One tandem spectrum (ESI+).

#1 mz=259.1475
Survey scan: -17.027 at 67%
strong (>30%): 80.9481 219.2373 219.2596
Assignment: Tentative composition C12H23N2O2S+. This ion alone may not settle the call. RT = 0.4 min Energy setting: 30.

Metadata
Organism or sample type: Arabidopsis thaliana
Mass spectrometer: Thermo Q Exactive HF hybrid Orbitrap
Method: lipidomics, CSH C18, positive mode
Material: plant tissue
Project: Arabidopsis Nit1 knockout metabolomics
Repository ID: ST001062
